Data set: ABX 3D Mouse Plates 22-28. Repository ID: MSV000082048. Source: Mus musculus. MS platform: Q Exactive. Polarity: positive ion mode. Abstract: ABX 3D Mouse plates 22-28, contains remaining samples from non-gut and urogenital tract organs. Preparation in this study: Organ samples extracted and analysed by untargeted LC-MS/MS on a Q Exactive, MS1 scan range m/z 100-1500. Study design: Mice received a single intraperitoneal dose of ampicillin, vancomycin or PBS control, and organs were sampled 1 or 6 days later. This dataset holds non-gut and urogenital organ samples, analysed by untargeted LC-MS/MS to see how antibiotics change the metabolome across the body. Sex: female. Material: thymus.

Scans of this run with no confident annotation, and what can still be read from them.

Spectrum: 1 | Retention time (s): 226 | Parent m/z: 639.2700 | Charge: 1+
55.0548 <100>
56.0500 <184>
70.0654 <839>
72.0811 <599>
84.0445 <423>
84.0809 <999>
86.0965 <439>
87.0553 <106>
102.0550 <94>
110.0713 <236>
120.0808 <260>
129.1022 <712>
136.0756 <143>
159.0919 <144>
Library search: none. No formula scored well. Fragments with one fitting formula: 159.0919 C10H11N2+, 136.0756 C8H10NO+, 129.1022 C6H13N2O+, 120.0808 C8H10N+, 110.0713 C5H8N3+, 102.0550 C4H8NO2+, 87.0553 C3H7N2O+, 86.0965 C5H12N+, 84.0809 C5H10N+, 84.0445 C4H6NO+, 72.0811 C4H10N+, 70.0654 C4H8N+, 56.0500 C3H6N+, 55.0548 C4H7+.

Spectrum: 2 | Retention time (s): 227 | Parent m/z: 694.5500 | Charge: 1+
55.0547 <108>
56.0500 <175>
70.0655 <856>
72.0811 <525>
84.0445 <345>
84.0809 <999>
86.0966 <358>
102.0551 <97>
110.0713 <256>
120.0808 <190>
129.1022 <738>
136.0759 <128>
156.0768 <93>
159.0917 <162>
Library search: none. No formula scored well. Fragments with one fitting formula: 159.0917 C10H11N2+, 156.0768 C6H10N3O2+, 136.0759 C8H10NO+, 129.1022 C6H13N2O+, 120.0808 C8H10N+, 110.0713 C5H8N3+, 102.0551 C4H8NO2+, 86.0966 C5H12N+, 84.0809 C5H10N+, 84.0445 C4H6NO+, 72.0811 C4H10N+, 70.0655 C4H8N+, 56.0500 C3H6N+, 55.0547 C4H7+.

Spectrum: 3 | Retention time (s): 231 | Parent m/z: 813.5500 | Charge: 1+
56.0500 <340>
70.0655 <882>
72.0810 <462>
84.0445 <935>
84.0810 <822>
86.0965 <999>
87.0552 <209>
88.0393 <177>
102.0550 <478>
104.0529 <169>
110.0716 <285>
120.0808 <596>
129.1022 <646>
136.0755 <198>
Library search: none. No formula scored well. Fragments with one fitting formula: 136.0755 C8H10NO+, 129.1022 C6H13N2O+, 120.0808 C8H10N+, 110.0716 C5H8N3+, 102.0550 C4H8NO2+, 88.0393 C3H6NO2+, 87.0552 C3H7N2O+, 86.0965 C5H12N+, 84.0810 C5H10N+, 84.0445 C4H6NO+, 72.0810 C4H10N+, 70.0655 C4H8N+, 56.0500 C3H6N+.

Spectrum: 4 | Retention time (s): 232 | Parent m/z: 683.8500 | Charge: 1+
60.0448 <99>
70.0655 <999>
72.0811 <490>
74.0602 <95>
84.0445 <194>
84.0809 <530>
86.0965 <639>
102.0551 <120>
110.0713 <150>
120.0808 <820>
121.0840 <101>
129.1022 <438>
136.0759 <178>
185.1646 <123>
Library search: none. No formula scored well. Fragments with one fitting formula: 136.0759 C8H10NO+, 129.1022 C6H13N2O+, 120.0808 C8H10N+, 110.0713 C5H8N3+, 102.0551 C4H8NO2+, 86.0965 C5H12N+, 84.0809 C5H10N+, 84.0445 C4H6NO+, 74.0602 C3H8NO+, 72.0811 C4H10N+, 70.0655 C4H8N+, 60.0448 C2H6NO+.

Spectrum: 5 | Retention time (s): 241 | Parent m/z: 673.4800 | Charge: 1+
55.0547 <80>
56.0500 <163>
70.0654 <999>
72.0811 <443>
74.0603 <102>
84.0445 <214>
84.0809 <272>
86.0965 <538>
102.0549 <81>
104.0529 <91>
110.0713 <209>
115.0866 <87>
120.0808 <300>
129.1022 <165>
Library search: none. Ranked ion formulas (unconfirmed): C34H70N2NaO7S+ (score 0.10, explains 91%). Fragments with one fitting formula: 129.1022 C6H13N2O+, 120.0808 C8H10N+, 115.0866 C5H11N2O+, 110.0713 C5H8N3+, 102.0549 C4H8NO2+, 86.0965 C5H12N+, 84.0809 C5H10N+, 84.0445 C4H6NO+, 74.0603 C3H8NO+, 72.0811 C4H10N+, 70.0654 C4H8N+, 56.0500 C3H6N+, 55.0547 C4H7+.

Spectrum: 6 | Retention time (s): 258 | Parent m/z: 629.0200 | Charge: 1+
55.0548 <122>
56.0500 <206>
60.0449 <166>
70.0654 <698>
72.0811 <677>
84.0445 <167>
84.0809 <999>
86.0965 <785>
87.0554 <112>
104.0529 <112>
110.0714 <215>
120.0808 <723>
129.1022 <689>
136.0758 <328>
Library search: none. No formula scored well. Fragments with one fitting formula: 136.0758 C8H10NO+, 129.1022 C6H13N2O+, 120.0808 C8H10N+, 110.0714 C5H8N3+, 87.0554 C3H7N2O+, 86.0965 C5H12N+, 84.0809 C5H10N+, 84.0445 C4H6NO+, 72.0811 C4H10N+, 70.0654 C4H8N+, 60.0449 C2H6NO+, 56.0500 C3H6N+, 55.0548 C4H7+.

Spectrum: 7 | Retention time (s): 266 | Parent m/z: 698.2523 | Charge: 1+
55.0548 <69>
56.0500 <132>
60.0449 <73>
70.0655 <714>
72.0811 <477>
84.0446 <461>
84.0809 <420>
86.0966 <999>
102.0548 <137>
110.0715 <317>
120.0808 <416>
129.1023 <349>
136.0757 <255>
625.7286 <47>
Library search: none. No formula scored well. Fragments with one fitting formula: 136.0757 C8H10NO+, 129.1023 C6H13N2O+, 120.0808 C8H10N+, 110.0715 C5H8N3+, 102.0548 C4H8NO2+, 86.0966 C5H12N+, 84.0809 C5H10N+, 84.0446 C4H6NO+, 72.0811 C4H10N+, 70.0655 C4H8N+, 60.0449 C2H6NO+, 56.0500 C3H6N+, 55.0548 C4H7+.

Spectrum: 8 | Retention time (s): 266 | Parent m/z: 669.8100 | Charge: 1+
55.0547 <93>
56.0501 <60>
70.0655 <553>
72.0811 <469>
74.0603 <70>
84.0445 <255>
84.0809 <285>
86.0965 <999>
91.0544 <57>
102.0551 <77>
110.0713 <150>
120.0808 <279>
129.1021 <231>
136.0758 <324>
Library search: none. No formula scored well. Fragments with one fitting formula: 136.0758 C8H10NO+, 129.1021 C6H13N2O+, 120.0808 C8H10N+, 110.0713 C5H8N3+, 102.0551 C4H8NO2+, 91.0544 C7H7+, 86.0965 C5H12N+, 84.0809 C5H10N+, 84.0445 C4H6NO+, 74.0603 C3H8NO+, 72.0811 C4H10N+, 70.0655 C4H8N+, 56.0501 C3H6N+, 55.0547 C4H7+.

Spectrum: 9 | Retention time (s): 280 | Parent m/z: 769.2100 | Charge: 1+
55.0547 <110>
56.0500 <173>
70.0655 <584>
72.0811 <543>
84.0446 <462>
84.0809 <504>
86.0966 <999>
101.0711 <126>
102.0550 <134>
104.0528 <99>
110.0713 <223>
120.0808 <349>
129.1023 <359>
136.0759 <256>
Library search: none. No formula scored well. Fragments with one fitting formula: 136.0759 C8H10NO+, 129.1023 C6H13N2O+, 120.0808 C8H10N+, 110.0713 C5H8N3+, 102.0550 C4H8NO2+, 101.0711 C4H9N2O+, 86.0966 C5H12N+, 84.0809 C5H10N+, 84.0446 C4H6NO+, 72.0811 C4H10N+, 70.0655 C4H8N+, 56.0500 C3H6N+, 55.0547 C4H7+.

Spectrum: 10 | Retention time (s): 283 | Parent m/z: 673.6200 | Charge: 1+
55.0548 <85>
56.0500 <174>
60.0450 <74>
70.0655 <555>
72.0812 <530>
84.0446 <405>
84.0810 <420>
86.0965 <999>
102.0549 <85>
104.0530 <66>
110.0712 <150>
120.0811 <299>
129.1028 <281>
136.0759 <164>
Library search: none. No formula scored well. Fragments with one fitting formula: 136.0759 C8H10NO+, 129.1028 C6H13N2O+, 120.0811 C8H10N+, 110.0712 C5H8N3+, 102.0549 C4H8NO2+, 86.0965 C5H12N+, 84.0810 C5H10N+, 84.0446 C4H6NO+, 72.0812 C4H10N+, 70.0655 C4H8N+, 60.0450 C2H6NO+, 56.0500 C3H6N+, 55.0548 C4H7+.

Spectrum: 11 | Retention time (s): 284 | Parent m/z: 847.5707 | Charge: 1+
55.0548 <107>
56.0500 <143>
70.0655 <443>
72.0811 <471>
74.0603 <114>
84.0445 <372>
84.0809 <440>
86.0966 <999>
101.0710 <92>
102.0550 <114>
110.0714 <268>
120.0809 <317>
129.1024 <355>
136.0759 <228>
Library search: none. No formula scored well. Fragments with one fitting formula: 136.0759 C8H10NO+, 129.1024 C6H13N2O+, 120.0809 C8H10N+, 110.0714 C5H8N3+, 102.0550 C4H8NO2+, 101.0710 C4H9N2O+, 86.0966 C5H12N+, 84.0809 C5H10N+, 84.0445 C4H6NO+, 74.0603 C3H8NO+, 72.0811 C4H10N+, 70.0655 C4H8N+, 56.0500 C3H6N+, 55.0548 C4H7+.

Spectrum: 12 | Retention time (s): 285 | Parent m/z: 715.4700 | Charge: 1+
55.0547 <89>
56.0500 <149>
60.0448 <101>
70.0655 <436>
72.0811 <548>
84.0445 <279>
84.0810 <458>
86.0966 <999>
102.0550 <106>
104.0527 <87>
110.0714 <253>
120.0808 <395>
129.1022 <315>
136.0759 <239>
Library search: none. No formula scored well. Fragments with one fitting formula: 136.0759 C8H10NO+, 129.1022 C6H13N2O+, 120.0808 C8H10N+, 110.0714 C5H8N3+, 102.0550 C4H8NO2+, 86.0966 C5H12N+, 84.0810 C5H10N+, 84.0445 C4H6NO+, 72.0811 C4H10N+, 70.0655 C4H8N+, 60.0448 C2H6NO+, 56.0500 C3H6N+, 55.0547 C4H7+.

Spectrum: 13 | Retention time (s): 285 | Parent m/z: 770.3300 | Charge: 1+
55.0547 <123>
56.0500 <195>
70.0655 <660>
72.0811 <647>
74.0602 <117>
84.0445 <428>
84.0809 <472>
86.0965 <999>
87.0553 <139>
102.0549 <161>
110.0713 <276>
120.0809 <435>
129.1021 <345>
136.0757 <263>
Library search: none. No formula scored well. Fragments with one fitting formula: 136.0757 C8H10NO+, 129.1021 C6H13N2O+, 120.0809 C8H10N+, 110.0713 C5H8N3+, 102.0549 C4H8NO2+, 87.0553 C3H7N2O+, 86.0965 C5H12N+, 84.0809 C5H10N+, 84.0445 C4H6NO+, 74.0602 C3H8NO+, 72.0811 C4H10N+, 70.0655 C4H8N+, 56.0500 C3H6N+, 55.0547 C4H7+.

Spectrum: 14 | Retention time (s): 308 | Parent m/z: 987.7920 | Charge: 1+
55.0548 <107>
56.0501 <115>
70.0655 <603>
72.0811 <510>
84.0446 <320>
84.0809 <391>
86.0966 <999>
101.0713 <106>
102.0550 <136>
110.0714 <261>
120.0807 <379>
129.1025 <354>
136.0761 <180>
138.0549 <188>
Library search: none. No formula scored well. Fragments with one fitting formula: 138.0549 C7H8NO2+, 136.0761 C8H10NO+, 129.1025 C6H13N2O+, 120.0807 C8H10N+, 110.0714 C5H8N3+, 102.0550 C4H8NO2+, 101.0713 C4H9N2O+, 86.0966 C5H12N+, 84.0809 C5H10N+, 84.0446 C4H6NO+, 72.0811 C4H10N+, 70.0655 C4H8N+, 56.0501 C3H6N+, 55.0548 C4H7+.

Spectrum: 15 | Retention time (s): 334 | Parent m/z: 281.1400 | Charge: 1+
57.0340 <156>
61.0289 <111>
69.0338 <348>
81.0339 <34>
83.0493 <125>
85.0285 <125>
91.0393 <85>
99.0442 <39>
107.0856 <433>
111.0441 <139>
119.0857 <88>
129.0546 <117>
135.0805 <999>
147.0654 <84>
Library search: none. Ranked ion formulas (unconfirmed): C16H17N4O+ (score 0.14, explains 60%). Fragments with one fitting formula: 147.0654 C6H11O4+, 135.0805 C9H11O+, 129.0546 C6H9O3+, 119.0857 C9H11+, 111.0441 C6H7O2+, 107.0856 C8H11+, 91.0393 C3H7O3+, 85.0285 C4H5O2+, 83.0493 C5H7O+, 69.0338 C4H5O+, 61.0289 C2H5O2+, 57.0340 C3H5O+.

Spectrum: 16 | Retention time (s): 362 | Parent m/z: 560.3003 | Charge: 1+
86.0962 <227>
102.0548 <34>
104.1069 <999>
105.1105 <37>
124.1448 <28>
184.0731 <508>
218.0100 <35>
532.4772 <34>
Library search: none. Ranked ion formulas (unconfirmed): C34H42NO6+ (score 0.68, explains 77%). If C34H42NO6+: assigned ions: 104.1069 C5H14NO+, 86.0962 C5H12N+.

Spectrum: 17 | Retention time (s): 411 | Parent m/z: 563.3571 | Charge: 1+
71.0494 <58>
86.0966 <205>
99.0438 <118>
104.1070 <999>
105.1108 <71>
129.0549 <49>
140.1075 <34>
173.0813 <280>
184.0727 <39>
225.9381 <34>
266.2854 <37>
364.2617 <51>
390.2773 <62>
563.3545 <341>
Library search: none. No formula scored well. Fragments with one fitting formula: 173.0813 C8H13O4+, 104.1070 C5H14NO+, 99.0438 C5H7O2+, 86.0966 C5H12N+, 71.0494 C4H7O+.

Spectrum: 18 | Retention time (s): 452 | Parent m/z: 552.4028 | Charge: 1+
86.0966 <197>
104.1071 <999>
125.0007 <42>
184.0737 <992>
Likely formula C28H58NO7P ([M+H]+, ion C28H59NO7P+). Class: Glycerophospholipids.
Annotated peaks: 184.0737 = C5H15NO4P+; 125.0007 = C2H6O4P+; 104.1071 = C5H14NO+; 86.0966 = C5H12N+

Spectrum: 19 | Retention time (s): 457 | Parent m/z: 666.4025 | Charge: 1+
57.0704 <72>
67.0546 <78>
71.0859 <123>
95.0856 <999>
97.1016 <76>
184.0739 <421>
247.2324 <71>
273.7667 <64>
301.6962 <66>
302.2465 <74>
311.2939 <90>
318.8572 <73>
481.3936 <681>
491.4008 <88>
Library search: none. No formula scored well. Fragments with one fitting formula: 97.1016 C7H13+, 95.0856 C7H11+, 71.0859 C5H11+, 67.0546 C5H7+, 57.0704 C4H9+.

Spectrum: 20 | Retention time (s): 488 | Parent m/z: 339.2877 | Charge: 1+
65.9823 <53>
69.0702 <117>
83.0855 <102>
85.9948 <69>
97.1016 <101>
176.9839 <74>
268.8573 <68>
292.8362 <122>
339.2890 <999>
Tentative composition C19H40NaO3+. Possibly formed in the source.

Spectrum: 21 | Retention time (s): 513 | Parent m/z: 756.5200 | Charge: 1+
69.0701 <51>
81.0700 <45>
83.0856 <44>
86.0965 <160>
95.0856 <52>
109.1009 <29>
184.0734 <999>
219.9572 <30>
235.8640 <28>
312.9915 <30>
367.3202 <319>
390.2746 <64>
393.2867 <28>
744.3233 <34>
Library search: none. No formula scored well. Fragments with one fitting formula: 95.0856 C7H11+, 86.0965 C5H12N+, 69.0701 C5H9+.

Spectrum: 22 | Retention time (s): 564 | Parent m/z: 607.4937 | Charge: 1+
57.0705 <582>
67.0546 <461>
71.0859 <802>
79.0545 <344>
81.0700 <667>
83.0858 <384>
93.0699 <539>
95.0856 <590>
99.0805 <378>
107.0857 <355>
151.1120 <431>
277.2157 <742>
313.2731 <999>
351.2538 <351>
Tentative composition C37H67O6+.
Annotated peaks: 351.2538 = C21H35O4+; 313.2731 = C19H37O3+; 277.2157 = C18H29O2+; 151.1120 = C10H15O+; 107.0857 = C8H11+; 99.0805 = C6H11O+; 95.0856 = C7H11+; 93.0699 = C7H9+; 83.0858 = C6H11+; 81.0700 = C6H9+; 79.0545 = C6H7+; 71.0859 = C5H11+; 67.0546 = C5H7+; 57.0705 = C4H9+

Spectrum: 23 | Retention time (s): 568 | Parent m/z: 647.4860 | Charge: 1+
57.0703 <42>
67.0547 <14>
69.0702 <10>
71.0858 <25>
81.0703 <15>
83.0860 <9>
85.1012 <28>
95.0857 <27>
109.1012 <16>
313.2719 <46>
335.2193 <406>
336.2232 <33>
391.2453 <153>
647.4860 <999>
Likely formula C37H68O7 ([M+Na]+, ion C37H68NaO7+). Class: Glycerolipids.
Annotated peaks: 647.4860 = precursor; 391.2453 = C21H36NaO5+; 335.2193 = C18H32NaO4+; 95.0857 = C7H11+; 85.1012 = C6H13+; 71.0858 = C5H11+; 57.0703 = C4H9+

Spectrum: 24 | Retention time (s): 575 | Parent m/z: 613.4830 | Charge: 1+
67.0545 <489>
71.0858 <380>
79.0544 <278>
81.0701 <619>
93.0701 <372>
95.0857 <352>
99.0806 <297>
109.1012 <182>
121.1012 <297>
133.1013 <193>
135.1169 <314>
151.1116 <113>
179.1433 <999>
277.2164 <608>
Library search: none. Ranked ion formulas (unconfirmed): C39H65O5+ (score 0.89, explains 100%). If right, neutral C39H64O5, [M+H]+. If C39H65O5+: fragment formulas: 277.2164 C18H29O2+, 179.1433 C12H19O+, 151.1116 C10H15O+, 135.1169 C10H15+, 133.1013 C10H13+, 121.1012 C9H13+, 109.1012 C8H13+, 99.0806 C6H11O+, 95.0857 C7H11+, 93.0701 C7H9+, 81.0701 C6H9+, 79.0544 C6H7+, 71.0858 C5H11+, 67.0545 C5H7+.

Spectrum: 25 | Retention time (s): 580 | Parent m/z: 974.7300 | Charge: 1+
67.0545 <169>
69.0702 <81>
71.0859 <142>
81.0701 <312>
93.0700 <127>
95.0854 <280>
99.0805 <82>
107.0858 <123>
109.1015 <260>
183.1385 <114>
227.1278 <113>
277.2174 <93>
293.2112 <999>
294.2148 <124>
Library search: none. No formula scored well. Fragments with one fitting formula: 109.1015 C8H13+, 107.0858 C8H11+, 99.0805 C6H11O+, 95.0854 C7H11+, 93.0700 C7H9+, 81.0701 C6H9+, 71.0859 C5H11+, 69.0702 C5H9+, 67.0545 C5H7+.

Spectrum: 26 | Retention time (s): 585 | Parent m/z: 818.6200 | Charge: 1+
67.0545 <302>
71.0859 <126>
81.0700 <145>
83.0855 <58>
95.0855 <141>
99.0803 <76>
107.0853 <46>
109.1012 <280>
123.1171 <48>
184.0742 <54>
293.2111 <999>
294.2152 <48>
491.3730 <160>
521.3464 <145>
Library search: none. No formula scored well. Fragments with one fitting formula: 109.1012 C8H13+, 99.0803 C6H11O+, 95.0855 C7H11+, 83.0855 C6H11+, 81.0700 C6H9+, 71.0859 C5H11+, 67.0545 C5H7+.

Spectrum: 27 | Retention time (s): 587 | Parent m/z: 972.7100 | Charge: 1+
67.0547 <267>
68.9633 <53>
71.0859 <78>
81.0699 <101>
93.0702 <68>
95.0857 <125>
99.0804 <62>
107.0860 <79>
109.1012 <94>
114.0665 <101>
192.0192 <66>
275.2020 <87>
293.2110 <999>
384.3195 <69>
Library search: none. No formula scored well. Fragments with one fitting formula: 114.0665 C4H8N3O+, 109.1012 C8H13+, 107.0860 C8H11+, 99.0804 C6H11O+, 95.0857 C7H11+, 93.0702 C7H9+, 81.0699 C6H9+, 71.0859 C5H11+, 67.0547 C5H7+.

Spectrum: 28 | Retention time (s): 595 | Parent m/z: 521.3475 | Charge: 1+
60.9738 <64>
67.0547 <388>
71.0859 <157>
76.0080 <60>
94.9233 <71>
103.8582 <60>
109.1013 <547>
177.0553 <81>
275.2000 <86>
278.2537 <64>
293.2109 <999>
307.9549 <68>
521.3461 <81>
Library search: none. Ranked ion formulas (unconfirmed): C30H49O7+ (score 0.88, explains 69%). If right, neutral C30H48O7, [M+H]+. If C30H49O7+: fragments: 293.2109 C18H29O3+, 275.2000 C18H27O2+, 177.0553 C10H9O3+, 109.1013 C8H13+, 71.0859 C5H11+, 67.0547 C5H7+.

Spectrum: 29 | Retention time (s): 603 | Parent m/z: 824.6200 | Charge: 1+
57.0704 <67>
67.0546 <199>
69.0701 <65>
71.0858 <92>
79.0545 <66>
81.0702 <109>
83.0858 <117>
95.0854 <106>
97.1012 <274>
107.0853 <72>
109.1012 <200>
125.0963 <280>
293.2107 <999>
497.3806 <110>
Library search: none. No formula scored well. Fragments with one fitting formula: 125.0963 C8H13O+, 109.1012 C8H13+, 107.0853 C8H11+, 97.1012 C7H13+, 95.0854 C7H11+, 83.0858 C6H11+, 81.0702 C6H9+, 79.0545 C6H7+, 71.0858 C5H11+, 69.0701 C5H9+, 67.0546 C5H7+, 57.0704 C4H9+.
